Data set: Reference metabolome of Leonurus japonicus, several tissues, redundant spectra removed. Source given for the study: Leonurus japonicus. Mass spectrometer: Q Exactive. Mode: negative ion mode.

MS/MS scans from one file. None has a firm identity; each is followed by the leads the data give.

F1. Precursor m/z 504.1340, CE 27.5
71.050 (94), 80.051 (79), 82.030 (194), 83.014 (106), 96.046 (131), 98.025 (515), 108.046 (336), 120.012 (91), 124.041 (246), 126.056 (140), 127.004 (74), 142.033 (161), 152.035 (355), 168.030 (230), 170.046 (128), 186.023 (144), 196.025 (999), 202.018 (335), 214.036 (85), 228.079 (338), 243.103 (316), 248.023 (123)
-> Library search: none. Tentative formulas, best first: C24H26NO9S-, score 0.85. Top candidate: [M-H]- of C24H27NO9S. If C24H26NO9S-: main product ions: 248.023 C8H10NO6S-, 243.103 C15H15O3-, 214.036 C8H8NO6-, 202.018 C7H8NO4S-, 196.025 C8H6NO5-, 186.023 C7H8NO3S-, 170.046 C7H8NO4-, 168.030 C7H6NO4-, 152.035 C7H6NO3-, 142.033 C6H8NOS-, 127.004 C5H3O4-, 126.056 C6H8NO2-, 124.041 C6H6NO2-, 120.012 C3H6NO2S-, 108.046 C6H6NO-, 98.025 C4H4NO2-, 96.046 C5H6NO-, 83.014 C4H3O2-, 82.030 C4H4NO-, 80.051 C5H6N-, 71.050 C4H7O-.

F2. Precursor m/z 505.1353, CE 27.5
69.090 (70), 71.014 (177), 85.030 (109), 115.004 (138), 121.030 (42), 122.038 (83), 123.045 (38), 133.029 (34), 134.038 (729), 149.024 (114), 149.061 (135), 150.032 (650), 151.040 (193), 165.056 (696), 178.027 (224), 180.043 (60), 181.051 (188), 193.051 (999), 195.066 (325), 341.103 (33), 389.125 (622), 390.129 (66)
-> [M-H]- of C24H26O12; best candidate, uncertain: Feruloylmalate(4-O-8)Coniferyl alcohol-2, COc1cc(C(O)C(CO)Oc2ccc(C=CC(=O)OC(CC(=O)O)C(=O)O)cc2OC)ccc1O.
Peaks:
  389.125: C20H21O8- loss of C4H4O4
  195.066: C10H11O4-
  193.051: C10H9O4-
  181.051: C9H9O4-
  178.027: C9H6O4-•
  165.056: C9H9O3-
  151.040: C8H7O3-
  150.032: C8H6O3-•
  149.061: C9H9O2-
  149.024: C8H5O3-
  134.038: C8H6O2-•
  121.030: C7H5O2-
  115.004: C4H3O4-
  85.030: C4H5O2-
  71.014: C3H3O2-
Ranked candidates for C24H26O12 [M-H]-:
  Feruloylmalate(4-O-8)Coniferyl alcohol-2, COc1cc(C(O)C(CO)Oc2ccc(C=CC(=O)OC(CC(=O)O)C(=O)O)cc2OC)ccc1O, p=0.64
  none of these, p=0.36

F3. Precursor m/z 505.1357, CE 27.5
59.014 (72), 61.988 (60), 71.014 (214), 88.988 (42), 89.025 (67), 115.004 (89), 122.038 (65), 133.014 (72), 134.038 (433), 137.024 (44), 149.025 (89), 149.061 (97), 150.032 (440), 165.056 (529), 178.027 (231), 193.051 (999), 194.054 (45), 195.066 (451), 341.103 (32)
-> [M-H]- of C24H26O12; best candidate, uncertain: Feruloylmalate(4-O-8)Coniferyl alcohol-2, COc1cc(C(O)C(CO)Oc2ccc(C=CC(=O)OC(CC(=O)O)C(=O)O)cc2OC)ccc1O.
Peaks:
  195.066: C10H11O4-
  193.051: C10H9O4-
  178.027: C9H6O4-•
  165.056: C9H9O3-
  150.032: C8H6O3-•
  149.061: C9H9O2-
  149.025: C8H5O3-
  137.024: C7H5O3-
  134.038: C8H6O2-•
  133.014: C4H5O5-
  115.004: C4H3O4-
  89.025: C3H5O3-
  88.988: C2HO4-
  71.014: C3H3O2-
  59.014: C2H3O2-
Ranked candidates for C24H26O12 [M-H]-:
  Feruloylmalate(4-O-8)Coniferyl alcohol-2, COc1cc(C(O)C(CO)Oc2ccc(C=CC(=O)OC(CC(=O)O)C(=O)O)cc2OC)ccc1O, p=0.62
  none of these, p=0.38

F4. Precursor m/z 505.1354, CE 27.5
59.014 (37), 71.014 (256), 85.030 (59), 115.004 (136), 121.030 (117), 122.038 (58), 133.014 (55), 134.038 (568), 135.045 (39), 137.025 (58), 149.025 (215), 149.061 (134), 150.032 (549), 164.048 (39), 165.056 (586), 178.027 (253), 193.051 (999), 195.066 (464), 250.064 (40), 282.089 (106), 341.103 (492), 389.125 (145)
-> [M-H]- of C24H26O12; best candidate, uncertain: Feruloylmalate(4-O-8)Coniferyl alcohol-2, COc1cc(C(O)C(CO)Oc2ccc(C=CC(=O)OC(CC(=O)O)C(=O)O)cc2OC)ccc1O.
Peaks:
  389.125: C20H21O8- loss of C4H4O4
  341.103: C19H17O6- loss of C5H8O6
  282.089: C17H14O4-•
  195.066: C10H11O4-
  193.051: C10H9O4-
  178.027: C9H6O4-•
  165.056: C9H9O3-
  150.032: C8H6O3-•
  149.061: C9H9O2-
  149.025: C8H5O3-
  137.025: C7H5O3-
  134.038: C8H6O2-•
  133.014: C4H5O5-
  121.030: C7H5O2-
  115.004: C4H3O4-
  85.030: C4H5O2-
  71.014: C3H3O2-
Ranked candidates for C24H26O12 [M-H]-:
  Feruloylmalate(4-O-8)Coniferyl alcohol-2, COc1cc(C(O)C(CO)Oc2ccc(C=CC(=O)OC(CC(=O)O)C(=O)O)cc2OC)ccc1O, p=0.62
  none of these, p=0.38

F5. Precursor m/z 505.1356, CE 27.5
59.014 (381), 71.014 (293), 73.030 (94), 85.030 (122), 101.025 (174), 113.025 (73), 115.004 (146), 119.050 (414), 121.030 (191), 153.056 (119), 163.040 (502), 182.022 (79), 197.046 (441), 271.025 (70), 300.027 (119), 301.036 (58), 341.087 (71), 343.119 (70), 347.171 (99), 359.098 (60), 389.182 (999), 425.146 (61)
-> Tentative composition C24H25O12-.
Peaks:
  359.098: C15H19O10- loss of C9H6O2
  343.119: C19H19O6- loss of C5H6O6
  341.087: C15H17O9- loss of C9H8O3
  301.036: C15H9O7-
  300.027: C15H8O7-•
  197.046: C9H9O5-
  163.040: C9H7O3-
  153.056: C8H9O3-
  121.030: C7H5O2-
  119.050: C8H7O-
  115.004: C4H3O4-
  113.025: C5H5O3-
  101.025: C4H5O3-
  85.030: C4H5O2-
  73.030: C3H5O2-
  71.014: C3H3O2-
  59.014: C2H3O2-

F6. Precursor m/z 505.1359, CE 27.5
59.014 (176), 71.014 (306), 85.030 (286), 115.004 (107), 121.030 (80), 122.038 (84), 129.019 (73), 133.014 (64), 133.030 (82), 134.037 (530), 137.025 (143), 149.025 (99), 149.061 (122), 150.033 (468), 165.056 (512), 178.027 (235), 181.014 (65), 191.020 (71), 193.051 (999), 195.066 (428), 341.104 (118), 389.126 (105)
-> [M-H]- of C24H26O12; best candidate, uncertain: Feruloylmalate(4-O-8)Coniferyl alcohol-2, COc1cc(C(O)C(CO)Oc2ccc(C=CC(=O)OC(CC(=O)O)C(=O)O)cc2OC)ccc1O.
Peaks:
  341.104: C19H17O6- loss of C5H8O6
  195.066: C10H11O4-
  193.051: C10H9O4-
  191.020: C6H7O7-
  181.014: C8H5O5-
  178.027: C9H6O4-•
  165.056: C9H9O3-
  150.033: C8H6O3-•
  149.061: C9H9O2-
  149.025: C8H5O3-
  137.025: C7H5O3-
  134.037: C8H6O2-•
  133.030: C8H5O2-
  133.014: C4H5O5-
  129.019: C5H5O4-
  121.030: C7H5O2-
  115.004: C4H3O4-
  85.030: C4H5O2-
  71.014: C3H3O2-
  59.014: C2H3O2-
Ranked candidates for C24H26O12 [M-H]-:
  Feruloylmalate(4-O-8)Coniferyl alcohol-2, COc1cc(C(O)C(CO)Oc2ccc(C=CC(=O)OC(CC(=O)O)C(=O)O)cc2OC)ccc1O, p=0.60
  none of these, p=0.40

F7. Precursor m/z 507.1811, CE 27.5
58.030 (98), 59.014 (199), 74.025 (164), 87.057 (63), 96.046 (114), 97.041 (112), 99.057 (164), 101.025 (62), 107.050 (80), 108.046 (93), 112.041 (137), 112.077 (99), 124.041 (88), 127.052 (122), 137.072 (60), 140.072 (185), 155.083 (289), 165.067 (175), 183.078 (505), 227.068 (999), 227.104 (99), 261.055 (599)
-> Likely metal adduct ion.

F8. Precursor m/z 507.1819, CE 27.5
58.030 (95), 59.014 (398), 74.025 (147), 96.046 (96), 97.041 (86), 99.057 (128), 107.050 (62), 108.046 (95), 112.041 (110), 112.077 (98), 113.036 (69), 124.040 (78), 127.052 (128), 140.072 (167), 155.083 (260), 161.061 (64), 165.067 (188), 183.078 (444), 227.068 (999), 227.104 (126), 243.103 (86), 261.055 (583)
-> Likely metal adduct ion.

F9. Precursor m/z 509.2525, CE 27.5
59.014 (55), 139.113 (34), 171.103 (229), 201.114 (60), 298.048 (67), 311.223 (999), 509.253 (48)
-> Likely formula C24H42O9 ([M+Cl]-, ion C24H42ClO9-).
Peaks:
  509.253: C24H42ClO9- (precursor)
  311.223: C18H31O4- loss of C6H11ClO5
  201.114: C10H17O4-
  171.103: C9H15O3-
  59.014: C2H3O2-

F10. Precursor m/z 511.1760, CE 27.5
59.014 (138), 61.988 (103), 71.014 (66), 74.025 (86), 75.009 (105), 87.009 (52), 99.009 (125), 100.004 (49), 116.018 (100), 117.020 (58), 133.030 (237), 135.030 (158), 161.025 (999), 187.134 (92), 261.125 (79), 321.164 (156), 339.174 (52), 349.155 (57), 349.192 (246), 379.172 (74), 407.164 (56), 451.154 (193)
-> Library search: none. Tentative formulas, best first: C23H31N2O9S-, score 0.62. If C23H31N2O9S-: peaks explained: 451.154 C21H27N2O7S-, 407.164 C20H27N2O5S-, 379.172 C15H27N2O9-, 349.192 C22H25N2O2-, 349.155 C21H21N2O3-, 339.174 C17H27N2O3S-, 321.164 C17H25N2O2S-, 261.125 C14H17N2O3-, 187.134 C10H19O3-, 161.025 C9H5O3-, 135.030 C4H7O5-, 133.030 C8H5O2-, 117.020 C4H5O4-, 116.018 C4H6NOS-, 100.004 C3H2NO3-, 99.009 C4H3O3-, 87.009 C3H3O3-, 75.009 C2H3O3-, 74.025 C2H4NO2-, 71.014 C3H3O2-, 59.014 C2H3O2-.

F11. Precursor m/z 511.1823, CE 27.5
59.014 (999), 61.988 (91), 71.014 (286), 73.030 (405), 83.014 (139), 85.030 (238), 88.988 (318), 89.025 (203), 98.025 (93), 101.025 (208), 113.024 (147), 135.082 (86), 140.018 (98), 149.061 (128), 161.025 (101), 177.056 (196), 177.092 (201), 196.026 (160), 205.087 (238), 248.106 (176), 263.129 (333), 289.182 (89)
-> Tentative composition C24H31O12-.
Peaks:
  289.182: C18H25O3-
  263.129: C15H19O4-
  248.106: C14H16O4-•
  205.087: C12H13O3-
  177.092: C11H13O2-
  177.056: C10H9O3-
  161.025: C9H5O3-
  149.061: C9H9O2-
  135.082: C9H11O-
  113.024: C5H5O3-
  101.025: C4H5O3-
  89.025: C3H5O3-
  88.988: C2HO4-
  85.030: C4H5O2-
  83.014: C4H3O2-
  73.030: C3H5O2-
  71.014: C3H3O2-
  59.014: C2H3O2-

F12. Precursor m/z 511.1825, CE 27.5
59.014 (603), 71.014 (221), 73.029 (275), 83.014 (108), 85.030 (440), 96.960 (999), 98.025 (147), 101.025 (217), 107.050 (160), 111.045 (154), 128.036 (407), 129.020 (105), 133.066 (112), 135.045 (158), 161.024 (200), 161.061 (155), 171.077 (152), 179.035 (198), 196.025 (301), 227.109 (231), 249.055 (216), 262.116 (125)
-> Tentative composition C24H31O12-.
Peaks:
  249.055: C16H9O3-
  227.109: C15H15O2-
  179.035: C9H7O4-
  161.061: C10H9O2-
  161.024: C9H5O3-
  135.045: C8H7O2-
  133.066: C9H9O-
  129.020: C5H5O4-
  111.045: C6H7O2-
  107.050: C7H7O-
  101.025: C4H5O3-
  85.030: C4H5O2-
  83.014: C4H3O2-
  73.029: C3H5O2-
  71.014: C3H3O2-
  59.014: C2H3O2-

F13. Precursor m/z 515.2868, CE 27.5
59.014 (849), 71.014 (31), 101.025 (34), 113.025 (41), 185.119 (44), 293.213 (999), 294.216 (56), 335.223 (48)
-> Likely formula C24H40O8 ([M+CH3COO]-, ion C26H43O10-). Likely class: Fatty Acyls.
Peaks:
  335.223: C20H31O4- loss of C6H12O6
  293.213: C18H29O3-
  185.119: C10H17O3-
  113.025: C5H5O3-
  59.014: C2H3O2-

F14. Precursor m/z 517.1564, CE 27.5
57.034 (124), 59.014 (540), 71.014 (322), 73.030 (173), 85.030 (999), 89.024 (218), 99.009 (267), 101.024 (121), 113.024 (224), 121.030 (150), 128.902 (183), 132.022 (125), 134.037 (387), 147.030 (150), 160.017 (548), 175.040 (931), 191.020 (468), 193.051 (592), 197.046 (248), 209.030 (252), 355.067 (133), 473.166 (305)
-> [M-H]- of C22H30O14; a weak lead is COc1cc(C=CC(=O)OCC2OC(CO)(OC3OC(CO)C(O)C(O)C3O)C(O)C2O)ccc1O or something close to it.
Peaks:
  473.166: C21H29O12- loss of CO2
  355.067: C15H15O10- loss of C7H14O4
  209.030: C6H9O8-
  197.046: C9H9O5-
  193.051: C10H9O4-
  191.020: C6H7O7-
  175.040: C10H7O3-
  147.030: C5H7O5-
  134.037: C8H6O2-•
  121.030: C7H5O2-
  113.024: C5H5O3-
  101.024: C4H5O3-
  99.009: C4H3O3-
  89.024: C3H5O3-
  85.030: C4H5O2-
  73.030: C3H5O2-
  71.014: C3H3O2-
  59.014: C2H3O2-
  57.034: C3H5O-
Ranked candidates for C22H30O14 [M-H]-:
  COc1cc(C=CC(=O)OCC2OC(CO)(OC3OC(CO)C(O)C(O)C3O)C(O)C2O)ccc1O, p=0.06
  Arillatose B, COc1cc(C=CC(=O)OCC2OC(OC3(CO)OC(CO)C(O)C3O)C(O)C(O)C2O)ccc1O, p=0.05
  COc1cc(C=CC(=O)OCC2OC(OC(C(O)CO)C(O)C(O)C=O)C(O)C(O)C2O)ccc1O, p=0.03
  COc1cc(C=CC(=O)OCC2OC(OC3C(CO)OC(O)C(O)C3O)C(O)C(O)C2O)ccc1O, p=0.03
  none of these, p=0.83

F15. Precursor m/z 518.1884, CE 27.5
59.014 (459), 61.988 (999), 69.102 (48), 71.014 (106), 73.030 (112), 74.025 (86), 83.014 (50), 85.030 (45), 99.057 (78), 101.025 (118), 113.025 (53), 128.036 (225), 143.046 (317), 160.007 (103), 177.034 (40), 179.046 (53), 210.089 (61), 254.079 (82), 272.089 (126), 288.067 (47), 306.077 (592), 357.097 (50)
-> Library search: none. Tentative formulas, best first: C26H33ClN3O4S-, score 0.09. Fragments with one fitting formula: 143.046 C5H7N2O3-, 128.036 C5H6NO3-, 113.025 C5H5O3-, 101.025 C4H5O3-, 99.057 C4H7N2O-, 74.025 C2H4NO2-, 73.030 C3H5O2-, 71.014 C3H3O2-, 59.014 C2H3O2-.
